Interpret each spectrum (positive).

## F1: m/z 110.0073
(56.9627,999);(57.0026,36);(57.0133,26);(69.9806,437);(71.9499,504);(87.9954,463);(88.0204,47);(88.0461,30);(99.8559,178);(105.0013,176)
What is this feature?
Reads as inorganic or metal-containing ion. (p = 0.80). It comes off at 98 s.

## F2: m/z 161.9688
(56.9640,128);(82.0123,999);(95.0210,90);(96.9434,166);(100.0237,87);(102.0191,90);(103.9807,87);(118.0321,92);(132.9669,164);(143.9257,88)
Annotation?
Mass differences fit SO3 to 82.0123. Formula: undetermined. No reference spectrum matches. It comes off at 92 s.

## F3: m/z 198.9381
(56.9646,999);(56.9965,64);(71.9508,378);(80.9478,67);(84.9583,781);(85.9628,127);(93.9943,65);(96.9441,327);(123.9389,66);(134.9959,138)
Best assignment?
Reads as inorganic or metal-containing ion. (p = 0.80). It comes off at 102 s.

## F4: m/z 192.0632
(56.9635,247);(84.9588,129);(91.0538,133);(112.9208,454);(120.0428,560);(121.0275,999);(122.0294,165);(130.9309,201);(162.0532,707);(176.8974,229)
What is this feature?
Tentative composition C10H10NO3+. (p = 0.51). It comes off at 83 s.
Peak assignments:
162.0532: C9H8NO2+ (loss of CH2O)
121.0275: C7H5O2+ (loss of C3H5NO)
120.0428: C7H6NO+ (loss of C3H4O2)
91.0538: C7H7+ (loss of C3H3NO3)

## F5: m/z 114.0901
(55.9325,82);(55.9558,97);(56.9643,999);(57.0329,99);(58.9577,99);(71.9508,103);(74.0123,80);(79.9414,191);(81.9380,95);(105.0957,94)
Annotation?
Tentative composition C6H12NO+. Much of the strong signal is not assigned to this ion. It comes off at 86 s.

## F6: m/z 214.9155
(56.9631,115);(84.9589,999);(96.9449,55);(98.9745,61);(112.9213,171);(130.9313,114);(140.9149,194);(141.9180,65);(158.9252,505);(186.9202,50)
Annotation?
Reads as inorganic or metal-containing ion. (p = 0.80). It comes off at 102 s.

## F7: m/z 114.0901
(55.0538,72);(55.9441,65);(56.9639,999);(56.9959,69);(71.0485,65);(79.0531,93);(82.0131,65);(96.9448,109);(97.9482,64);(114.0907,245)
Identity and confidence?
Tentative composition C6H12NO+. Much of the strong signal is not assigned to this ion. It comes off at 85 s.

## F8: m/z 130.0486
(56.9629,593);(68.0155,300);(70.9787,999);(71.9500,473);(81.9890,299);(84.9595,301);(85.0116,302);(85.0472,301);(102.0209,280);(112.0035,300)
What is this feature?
Tentative composition C5H8NO3+. Much of the strong signal is not assigned to this ion. It comes off at 96 s.

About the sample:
Organism or sample type: Brachypodium distachyon
Mass spectrometer: 6520 Quadrupole Time-of-Flight LC/MS
Run details: strain: Bd21 and SBW25; material: plant growth solution
Project: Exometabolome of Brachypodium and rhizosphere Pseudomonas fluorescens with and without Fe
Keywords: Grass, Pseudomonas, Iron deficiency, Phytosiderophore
